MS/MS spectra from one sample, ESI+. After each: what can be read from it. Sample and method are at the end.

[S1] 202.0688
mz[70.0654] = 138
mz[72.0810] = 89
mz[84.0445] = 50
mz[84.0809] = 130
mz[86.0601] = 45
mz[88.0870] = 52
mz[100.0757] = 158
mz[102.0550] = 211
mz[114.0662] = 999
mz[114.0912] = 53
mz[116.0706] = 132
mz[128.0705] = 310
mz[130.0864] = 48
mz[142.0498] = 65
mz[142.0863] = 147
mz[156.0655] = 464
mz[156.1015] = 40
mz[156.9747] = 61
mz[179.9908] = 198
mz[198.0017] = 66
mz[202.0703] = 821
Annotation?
By mass alone: 116.0706 C5H10NO2+, 102.0550 C4H8NO2+, 72.0810 C4H10N+, 70.0654 C4H8N+. Retention 19 s.

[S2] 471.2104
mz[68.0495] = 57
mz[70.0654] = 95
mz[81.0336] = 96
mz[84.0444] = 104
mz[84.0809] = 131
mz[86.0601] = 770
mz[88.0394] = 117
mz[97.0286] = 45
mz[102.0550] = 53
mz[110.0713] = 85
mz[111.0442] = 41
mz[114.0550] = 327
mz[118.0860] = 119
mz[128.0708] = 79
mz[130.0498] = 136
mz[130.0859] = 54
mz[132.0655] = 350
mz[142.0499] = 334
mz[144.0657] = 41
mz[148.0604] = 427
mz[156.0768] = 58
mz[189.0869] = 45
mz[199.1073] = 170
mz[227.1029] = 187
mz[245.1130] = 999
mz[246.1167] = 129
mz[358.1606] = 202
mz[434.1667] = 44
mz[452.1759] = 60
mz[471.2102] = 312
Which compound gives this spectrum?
By mass alone: 142.0499 C6H8NO3+, 132.0655 C5H10NO3+, 130.0498 C5H8NO3+, 128.0708 C6H10NO2+, 118.0860 C5H12NO2+, 114.0550 C5H8NO2+, 102.0550 C4H8NO2+, 88.0394 C3H6NO2+, 86.0601 C4H8NO+, 84.0809 C5H10N+, 84.0444 C4H6NO+, 70.0654 C4H8N+, 68.0495 C4H6N+. Retention 20 s.

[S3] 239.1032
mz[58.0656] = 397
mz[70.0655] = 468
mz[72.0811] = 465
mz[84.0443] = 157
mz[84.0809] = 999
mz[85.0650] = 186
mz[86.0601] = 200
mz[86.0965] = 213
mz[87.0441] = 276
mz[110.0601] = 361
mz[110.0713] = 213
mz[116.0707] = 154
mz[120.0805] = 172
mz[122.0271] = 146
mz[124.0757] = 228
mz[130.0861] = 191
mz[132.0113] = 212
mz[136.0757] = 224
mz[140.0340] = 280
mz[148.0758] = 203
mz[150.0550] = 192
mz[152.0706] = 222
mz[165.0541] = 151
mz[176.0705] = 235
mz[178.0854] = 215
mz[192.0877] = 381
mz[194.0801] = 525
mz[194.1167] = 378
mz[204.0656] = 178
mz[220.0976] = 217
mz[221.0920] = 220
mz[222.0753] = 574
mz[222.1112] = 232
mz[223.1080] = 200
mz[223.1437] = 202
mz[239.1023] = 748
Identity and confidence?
Likely formula C11H14N2O4 ([M+H]+, ion C11H15N2O4+). Confidence 0.84. Retention 30 s.
Peaks: m/z 58.0656 C3H8N+; m/z 70.0655 C4H8N+; m/z 72.0811 C4H10N+; m/z 84.0443 C4H6NO+; m/z 84.0809 C5H10N+; m/z 85.0650 C5H9O+; m/z 86.0601 C4H8NO+; m/z 86.0965 C5H12N+; m/z 87.0441 C4H7O2+; m/z 110.0601 C6H8NO+; m/z 116.0707 C5H10NO2+; m/z 120.0805 C8H10N+; m/z 124.0757 C7H10NO+; m/z 130.0861 C6H12NO2+; m/z 136.0757 C8H10NO+; m/z 140.0340 C6H6NO3+ loss of C5H9NO; m/z 148.0758 C9H10NO+ loss of C2H5NO3; m/z 150.0550 C8H8NO2+ loss of C3H7NO2; m/z 152.0706 C8H10NO2+ loss of C3H5NO2; m/z 165.0541 C9H9O3+ loss of C2H6N2O; m/z 176.0705 C10H10NO2+ loss of CH5NO2; m/z 178.0854 C10H12NO2+ loss of CH3NO2; m/z 194.0801 C10H12NO3+ loss of CH3NO; m/z 204.0656 C11H10NO3+ loss of H2O + NH3; m/z 221.0920 C11H13N2O3+ loss of H2O; m/z 222.0753 C11H12NO4+ loss of NH3; m/z 239.1023 C11H15N2O4+ (precursor)

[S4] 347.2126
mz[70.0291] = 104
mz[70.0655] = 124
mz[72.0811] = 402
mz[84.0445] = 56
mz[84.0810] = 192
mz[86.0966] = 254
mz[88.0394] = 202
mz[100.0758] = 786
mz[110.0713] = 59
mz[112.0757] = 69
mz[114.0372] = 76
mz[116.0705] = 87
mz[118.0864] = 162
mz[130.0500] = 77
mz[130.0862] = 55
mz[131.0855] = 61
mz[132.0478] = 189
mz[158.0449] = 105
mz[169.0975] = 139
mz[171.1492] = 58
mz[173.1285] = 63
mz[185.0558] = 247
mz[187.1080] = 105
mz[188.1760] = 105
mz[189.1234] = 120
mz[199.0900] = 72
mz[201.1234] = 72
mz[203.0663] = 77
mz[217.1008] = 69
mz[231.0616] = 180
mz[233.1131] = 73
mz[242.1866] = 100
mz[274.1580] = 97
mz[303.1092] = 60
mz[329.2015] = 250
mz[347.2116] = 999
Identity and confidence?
Precursor loses H2O to 329.2015. By mass alone: 131.0855 C10H11+, 130.0500 C5H8NO3+, 118.0864 C5H12NO2+, 116.0705 C5H10NO2+, 88.0394 C3H6NO2+, 86.0966 C5H12N+, 84.0810 C5H10N+, 84.0445 C4H6NO+, 72.0811 C4H10N+, 70.0655 C4H8N+, 70.0291 C3H4NO+. Possible markers: 86.0966 (leucine or isoleucine immonium), 84.0810 (lysine or pipecolate immonium), 70.0655 (proline immonium). Candidate ion formulas, none certain: C15H31N4O3S+ 0.23. Retention 32 s.

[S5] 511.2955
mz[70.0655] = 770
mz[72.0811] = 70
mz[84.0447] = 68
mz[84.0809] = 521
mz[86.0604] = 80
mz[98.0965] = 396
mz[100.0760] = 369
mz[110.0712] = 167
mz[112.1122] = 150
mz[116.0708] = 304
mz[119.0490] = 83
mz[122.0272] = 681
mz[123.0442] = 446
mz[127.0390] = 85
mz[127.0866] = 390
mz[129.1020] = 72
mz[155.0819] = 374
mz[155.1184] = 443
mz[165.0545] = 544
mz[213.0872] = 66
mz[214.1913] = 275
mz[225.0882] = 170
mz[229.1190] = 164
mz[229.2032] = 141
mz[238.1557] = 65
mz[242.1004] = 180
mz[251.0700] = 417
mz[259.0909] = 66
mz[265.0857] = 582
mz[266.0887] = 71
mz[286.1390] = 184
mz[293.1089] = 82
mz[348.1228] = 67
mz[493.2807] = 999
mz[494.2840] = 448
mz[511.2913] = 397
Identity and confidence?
By mass alone: 155.1184 C8H15N2O+, 116.0708 C5H10NO2+, 112.1122 C7H14N+, 100.0760 C5H10NO+, 98.0965 C6H12N+, 86.0604 C4H8NO+, 84.0809 C5H10N+, 84.0447 C4H6NO+, 72.0811 C4H10N+, 70.0655 C4H8N+. Possible markers: 84.0809 (lysine or pipecolate immonium), 70.0655 (proline immonium). Retention 33 s.

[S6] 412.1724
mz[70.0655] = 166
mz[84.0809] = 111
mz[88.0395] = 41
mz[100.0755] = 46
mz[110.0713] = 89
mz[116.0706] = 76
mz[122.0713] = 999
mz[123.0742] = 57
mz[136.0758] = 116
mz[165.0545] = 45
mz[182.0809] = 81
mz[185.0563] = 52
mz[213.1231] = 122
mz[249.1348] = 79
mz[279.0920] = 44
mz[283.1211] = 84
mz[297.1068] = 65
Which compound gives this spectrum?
By mass alone: 116.0706 C5H10NO2+, 84.0809 C5H10N+, 70.0655 C4H8N+. Possible markers: 70.0655 (proline immonium). Candidate ion formulas, none certain: C18H26N3O8+ 0.10. Retention 34 s.

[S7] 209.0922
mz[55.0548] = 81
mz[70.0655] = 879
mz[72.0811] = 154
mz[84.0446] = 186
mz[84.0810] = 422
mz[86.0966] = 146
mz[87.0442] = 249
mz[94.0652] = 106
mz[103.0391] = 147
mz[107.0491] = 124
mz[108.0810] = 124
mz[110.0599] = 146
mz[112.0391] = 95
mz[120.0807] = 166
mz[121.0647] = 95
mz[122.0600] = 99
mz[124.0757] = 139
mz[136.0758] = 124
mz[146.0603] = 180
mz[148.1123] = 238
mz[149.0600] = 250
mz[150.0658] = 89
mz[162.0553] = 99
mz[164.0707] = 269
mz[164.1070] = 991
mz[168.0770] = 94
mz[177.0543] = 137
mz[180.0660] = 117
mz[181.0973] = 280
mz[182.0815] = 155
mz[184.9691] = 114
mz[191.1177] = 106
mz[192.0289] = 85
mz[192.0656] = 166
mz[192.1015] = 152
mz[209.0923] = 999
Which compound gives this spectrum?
Composition C10H13N2O3+; not identified further. A better scan would help confirm this. Confidence 0.98. Retention 35 s.
Peaks: m/z 55.0548 C4H7+; m/z 70.0655 C4H8N+; m/z 72.0811 C4H10N+; m/z 84.0446 C4H6NO+; m/z 84.0810 C5H10N+; m/z 87.0442 C4H7O2+; m/z 94.0652 C6H8N+; m/z 103.0391 C4H7O3+; m/z 107.0491 C7H7O+; m/z 108.0810 C7H10N+; m/z 110.0599 C6H8NO+ loss of C4H5NO2; m/z 112.0391 C5H6NO2+ loss of C5H7NO; m/z 120.0807 C8H10N+ loss of C2H3NO3; m/z 121.0647 C8H9O+ loss of C2H4N2O2; m/z 122.0600 C7H8NO+ loss of C3H5NO2; m/z 124.0757 C7H10NO+ loss of C3H3NO2; m/z 136.0758 C8H10NO+ loss of C2H3NO2; m/z 146.0603 C9H8NO+ loss of CH5NO2; m/z 149.0600 C9H9O2+ loss of CH4N2O; m/z 162.0553 C9H8NO2+ loss of CH5NO; m/z 164.0707 C9H10NO2+ loss of CH3NO; m/z 180.0660 C9H10NO3+ loss of CH3N; m/z 181.0973 C9H13N2O2+ loss of CO; m/z 182.0815 C9H12NO3+ loss of HCN; m/z 192.0656 C10H10NO3+ loss of NH3; m/z 209.0923 C10H13N2O3+ (precursor)

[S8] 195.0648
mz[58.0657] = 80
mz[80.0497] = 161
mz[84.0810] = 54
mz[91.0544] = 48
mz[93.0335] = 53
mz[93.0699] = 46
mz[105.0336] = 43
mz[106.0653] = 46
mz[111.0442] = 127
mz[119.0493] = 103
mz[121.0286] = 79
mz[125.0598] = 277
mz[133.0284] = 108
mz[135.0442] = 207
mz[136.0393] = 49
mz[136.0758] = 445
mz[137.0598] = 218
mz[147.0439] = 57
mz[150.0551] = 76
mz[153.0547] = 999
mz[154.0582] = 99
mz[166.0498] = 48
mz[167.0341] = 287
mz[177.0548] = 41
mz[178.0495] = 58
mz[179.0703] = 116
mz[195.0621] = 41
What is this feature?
Likely formula C10H10O4 ([M+H]+, ion C10H11O4+). Confidence 0.89. Retention 38 s.
Peaks: m/z 91.0544 C7H7+; m/z 93.0335 C6H5O+; m/z 93.0699 C7H9+; m/z 105.0336 C7H5O+ loss of C3H6O3; m/z 111.0442 C6H7O2+ loss of C4H4O2; m/z 119.0493 C8H7O+ loss of C2H4O3; m/z 121.0286 C7H5O2+ loss of C3H6O2; m/z 125.0598 C7H9O2+ loss of C3H2O2; m/z 133.0284 C8H5O2+ loss of C2H6O2; m/z 135.0442 C8H7O2+ loss of C2H4O2; m/z 137.0598 C8H9O2+ loss of C2H2O2; m/z 147.0439 C9H7O2+ loss of CH4O2; m/z 153.0547 C8H9O3+ loss of C2H2O; m/z 167.0341 C8H7O4+ loss of C2H4; m/z 177.0548 C10H9O3+ loss of H2O

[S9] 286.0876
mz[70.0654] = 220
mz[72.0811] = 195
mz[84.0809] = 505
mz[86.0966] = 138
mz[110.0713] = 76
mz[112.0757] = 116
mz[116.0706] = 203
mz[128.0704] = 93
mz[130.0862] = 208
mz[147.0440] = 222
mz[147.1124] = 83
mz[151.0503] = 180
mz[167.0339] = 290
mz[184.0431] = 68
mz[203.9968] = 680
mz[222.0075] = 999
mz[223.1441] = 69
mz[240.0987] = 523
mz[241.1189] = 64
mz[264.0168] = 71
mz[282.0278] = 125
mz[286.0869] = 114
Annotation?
By mass alone: 116.0706 C5H10NO2+, 86.0966 C5H12N+, 84.0809 C5H10N+, 72.0811 C4H10N+, 70.0654 C4H8N+. Possible markers: 84.0809 (lysine or pipecolate immonium), 70.0654 (proline immonium). Retention 46 s.

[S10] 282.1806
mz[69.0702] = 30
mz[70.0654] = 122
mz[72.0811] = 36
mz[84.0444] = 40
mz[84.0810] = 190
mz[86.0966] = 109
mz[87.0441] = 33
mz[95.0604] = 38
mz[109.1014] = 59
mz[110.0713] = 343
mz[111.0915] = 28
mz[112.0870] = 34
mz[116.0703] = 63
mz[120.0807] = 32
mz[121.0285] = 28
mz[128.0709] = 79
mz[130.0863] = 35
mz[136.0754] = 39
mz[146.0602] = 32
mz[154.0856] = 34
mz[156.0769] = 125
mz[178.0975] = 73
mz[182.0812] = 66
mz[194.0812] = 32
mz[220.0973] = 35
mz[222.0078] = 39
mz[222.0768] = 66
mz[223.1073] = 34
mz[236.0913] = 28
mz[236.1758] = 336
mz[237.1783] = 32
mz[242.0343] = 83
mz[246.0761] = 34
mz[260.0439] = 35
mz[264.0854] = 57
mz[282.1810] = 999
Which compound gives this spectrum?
[M+H]+ of C14H23N3O3; probably 3-(1H-imidazol-5-yl)-2-(octanoylamino)propanoic acid, CCCCCCCC(=O)NC(Cc1cnc[nH]1)C(=O)O or a near isomer. Likely class: Carboxylic acids and derivatives. A better scan would help confirm this. Confidence 0.73. Retention 46 s.
Structure candidates for C14H23N3O3 [M+H]+, most likely first: 3-(1H-imidazol-5-yl)-2-(octanoylamino)propanoic acid, CCCCCCCC(=O)NC(Cc1cnc[nH]1)C(=O)O, p=32%; His-C8:0, CCCCCCCC(=O)NC(Cc1ncc[nH]1)C(=O)O, p=24%; something else, p=44%
Peaks: m/z 69.0702 C5H9+; m/z 70.0654 C4H8N+; m/z 72.0811 C4H10N+; m/z 84.0444 C4H6NO+; m/z 84.0810 C5H10N+; m/z 86.0966 C5H12N+; m/z 87.0441 C4H7O2+; m/z 95.0604 C5H7N2+; m/z 109.1014 C8H13+; m/z 110.0713 C5H8N3+; m/z 111.0915 C6H11N2+; m/z 112.0870 C5H10N3+; m/z 116.0703 C5H10NO2+; m/z 120.0807 C8H10N+; m/z 121.0285 C7H5O2+; m/z 128.0709 C6H10NO2+; m/z 130.0863 C6H12NO2+; m/z 136.0754 C8H10NO+; m/z 146.0602 C9H8NO+; m/z 154.0856 C8H12NO2+; m/z 156.0769 C6H10N3O2+; m/z 178.0975 C9H12N3O+; m/z 182.0812 C9H12NO3+; m/z 194.0812 C10H12NO3+ loss of C4H12N2; m/z 223.1073 C11H15N2O3+ loss of C3H9N; m/z 236.1758 C13H22N3O+ loss of CH2O2; m/z 282.1810 C14H24N3O3+ (precursor)

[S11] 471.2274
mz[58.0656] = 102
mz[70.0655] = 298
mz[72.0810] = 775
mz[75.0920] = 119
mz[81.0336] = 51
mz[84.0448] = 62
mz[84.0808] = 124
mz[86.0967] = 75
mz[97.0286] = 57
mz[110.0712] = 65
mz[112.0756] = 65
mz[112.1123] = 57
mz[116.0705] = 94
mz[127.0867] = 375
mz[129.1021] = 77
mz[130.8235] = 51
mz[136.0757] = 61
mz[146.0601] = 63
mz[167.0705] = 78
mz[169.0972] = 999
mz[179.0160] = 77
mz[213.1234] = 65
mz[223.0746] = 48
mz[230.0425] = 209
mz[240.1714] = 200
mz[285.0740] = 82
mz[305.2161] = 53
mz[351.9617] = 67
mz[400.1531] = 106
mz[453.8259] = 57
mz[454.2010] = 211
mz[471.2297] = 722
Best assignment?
Precursor loses NH3 to 454.2010. By mass alone: 116.0705 C5H10NO2+, 112.1123 C7H14N+, 86.0967 C5H12N+, 84.0808 C5H10N+, 84.0448 C4H6NO+, 75.0920 C3H11N2+, 72.0810 C4H10N+, 70.0655 C4H8N+, 58.0656 C3H8N+. Possible markers: 70.0655 (proline immonium). Candidate ion formulas, none certain: C21H35N4O6S+ 0.47. Retention 47 s.

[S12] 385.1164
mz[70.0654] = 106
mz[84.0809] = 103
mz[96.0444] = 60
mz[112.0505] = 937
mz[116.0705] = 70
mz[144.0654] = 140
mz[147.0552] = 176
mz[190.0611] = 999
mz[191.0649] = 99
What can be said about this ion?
By mass alone: 144.0654 C6H10NO3+, 116.0705 C5H10NO2+, 84.0809 C5H10N+, 70.0654 C4H8N+. Retention 49 s.

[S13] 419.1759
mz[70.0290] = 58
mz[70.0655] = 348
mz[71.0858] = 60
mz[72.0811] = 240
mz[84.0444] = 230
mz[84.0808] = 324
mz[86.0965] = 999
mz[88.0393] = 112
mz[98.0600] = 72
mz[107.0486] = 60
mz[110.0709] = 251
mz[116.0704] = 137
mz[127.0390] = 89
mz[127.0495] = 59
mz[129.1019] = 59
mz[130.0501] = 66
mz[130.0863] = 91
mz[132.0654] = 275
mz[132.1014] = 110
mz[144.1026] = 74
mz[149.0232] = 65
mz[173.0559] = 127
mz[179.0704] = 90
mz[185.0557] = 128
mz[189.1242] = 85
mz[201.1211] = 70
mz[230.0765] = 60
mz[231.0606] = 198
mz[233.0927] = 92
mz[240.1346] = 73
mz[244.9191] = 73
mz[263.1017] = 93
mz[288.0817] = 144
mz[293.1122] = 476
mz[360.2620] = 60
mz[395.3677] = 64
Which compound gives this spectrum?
Likely formula C16H26N4O9 ([M+H]+, ion C16H27N4O9+). Likely class: Polypeptides. A better scan would help confirm this. Confidence 0.88. Retention 51 s.
Peaks: m/z 70.0290 C3H4NO+; m/z 70.0655 C4H8N+; m/z 71.0858 C5H11+; m/z 72.0811 C4H10N+; m/z 84.0444 C4H6NO+; m/z 84.0808 C5H10N+; m/z 86.0965 C5H12N+; m/z 88.0393 C3H6NO2+; m/z 98.0600 C5H8NO+; m/z 107.0486 C7H7O+; m/z 110.0709 C5H8N3+; m/z 116.0704 C5H10NO2+; m/z 127.0390 C6H7O3+; m/z 127.0495 C5H7N2O2+; m/z 129.1019 C6H13N2O+; m/z 130.0501 C5H8NO3+; m/z 130.0863 C6H12NO2+; m/z 132.0654 C5H10NO3+; m/z 132.1014 C6H14NO2+; m/z 144.1026 C7H14NO2+; m/z 149.0232 C8H5O3+; m/z 173.0559 C6H9N2O4+; m/z 179.0704 C10H11O3+; m/z 185.0557 C7H9N2O4+; m/z 189.1242 C8H17N2O3+; m/z 230.0765 C8H12N3O5+; m/z 231.0606 C8H11N2O6+; m/z 240.1346 C11H18N3O3+; m/z 263.1017 C13H15N2O4+; m/z 288.0817 C10H14N3O7+; m/z 293.1122 C14H17N2O5+

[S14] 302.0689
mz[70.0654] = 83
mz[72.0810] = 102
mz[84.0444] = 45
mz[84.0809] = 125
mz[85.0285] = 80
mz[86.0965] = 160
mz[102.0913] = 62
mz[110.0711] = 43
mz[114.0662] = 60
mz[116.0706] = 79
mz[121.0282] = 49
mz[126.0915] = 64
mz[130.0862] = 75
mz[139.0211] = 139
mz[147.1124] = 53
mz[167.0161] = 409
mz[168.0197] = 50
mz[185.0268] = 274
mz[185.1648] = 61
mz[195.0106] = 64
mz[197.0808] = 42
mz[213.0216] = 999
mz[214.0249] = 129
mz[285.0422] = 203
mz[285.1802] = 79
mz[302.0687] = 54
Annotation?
Precursor loses NH3 to 285.0422. Candidate ion formulas, none certain: C12H16NO6S+ 0.74. If C12H16NO6S+: assigned ions: 285.0422 C12H13O6S+, 213.0216 C9H9O4S+, 197.0808 C10H13O4+, 195.0106 C9H7O3S+, 185.0268 C8H9O3S+, 167.0161 C8H7O2S+, 139.0211 C7H7OS+, 130.0862 C6H12NO2+, 126.0915 C7H12NO+, 121.0282 C7H5O2+, 116.0706 C5H10NO2+, 102.0913 C5H12NO+, 86.0965 C5H12N+, 85.0285 C4H5O2+, 84.0809 C5H10N+, 84.0444 C4H6NO+, 72.0810 C4H10N+, 70.0654 C4H8N+. Retention 52 s.

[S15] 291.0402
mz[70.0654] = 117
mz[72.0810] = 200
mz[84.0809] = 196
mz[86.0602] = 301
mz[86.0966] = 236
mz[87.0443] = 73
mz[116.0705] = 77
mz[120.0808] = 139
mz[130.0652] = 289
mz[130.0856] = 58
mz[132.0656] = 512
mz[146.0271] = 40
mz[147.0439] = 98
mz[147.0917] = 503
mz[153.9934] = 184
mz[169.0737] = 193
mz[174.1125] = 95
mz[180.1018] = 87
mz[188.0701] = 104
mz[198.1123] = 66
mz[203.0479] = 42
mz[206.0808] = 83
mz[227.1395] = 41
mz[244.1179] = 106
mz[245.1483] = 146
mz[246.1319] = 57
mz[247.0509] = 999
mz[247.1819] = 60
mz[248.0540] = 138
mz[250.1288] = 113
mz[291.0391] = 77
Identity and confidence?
Likely formula C11H12N2O4S ([M+Na]+, ion C11H12N2NaO4S+). Another ion of the same compound would help confirm this. Confidence 0.81. Retention 53 s.
Peaks: m/z 70.0654 C4H8N+; m/z 84.0809 C5H10N+; m/z 86.0602 C4H8NO+; m/z 87.0443 C4H7O2+; m/z 116.0705 C5H10NO2+; m/z 120.0808 C8H10N+; m/z 130.0652 C9H8N+; m/z 132.0656 C5H10NO3+; m/z 146.0271 C5H8NO2S+; m/z 147.0439 C9H7O2+; m/z 147.0917 C9H11N2+; m/z 153.9934 C4H5NNaO2S+; m/z 169.0737 C9H10N2Na+; m/z 188.0701 C11H10NO2+; m/z 203.0479 C7H11N2O3S+ loss of C4HNaO; m/z 206.0808 C11H12NO3+ loss of NNaOS; m/z 247.0509 C10H12N2NaO2S+ loss of CO2; m/z 291.0391 C11H12N2NaO4S+ (precursor)

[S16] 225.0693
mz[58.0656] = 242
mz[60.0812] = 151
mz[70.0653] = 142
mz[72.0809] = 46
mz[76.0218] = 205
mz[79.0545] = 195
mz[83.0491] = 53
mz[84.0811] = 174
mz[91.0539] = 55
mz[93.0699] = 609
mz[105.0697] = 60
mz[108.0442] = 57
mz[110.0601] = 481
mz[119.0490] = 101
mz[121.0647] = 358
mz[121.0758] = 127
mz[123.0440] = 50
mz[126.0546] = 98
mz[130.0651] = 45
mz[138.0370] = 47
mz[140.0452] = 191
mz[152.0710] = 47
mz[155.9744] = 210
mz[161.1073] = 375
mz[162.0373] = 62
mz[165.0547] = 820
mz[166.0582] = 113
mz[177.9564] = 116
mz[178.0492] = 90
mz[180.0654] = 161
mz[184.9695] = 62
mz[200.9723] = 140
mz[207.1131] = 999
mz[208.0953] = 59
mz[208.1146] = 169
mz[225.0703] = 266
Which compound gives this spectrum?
Tentative composition C10H13N2O2S+. A better scan would help confirm this. Retention 61 s.

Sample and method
Source: Mus musculus
Mass spectrometer: Q Exactive
Preparation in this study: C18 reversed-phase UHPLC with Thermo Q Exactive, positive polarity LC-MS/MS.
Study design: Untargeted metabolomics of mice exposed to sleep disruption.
Strain: C57BL/6N
Method: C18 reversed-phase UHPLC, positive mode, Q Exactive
Treatment: sleep disruption (group not specified)
Title: ONR MouseStudy
Tags: Sleep disruption
Repository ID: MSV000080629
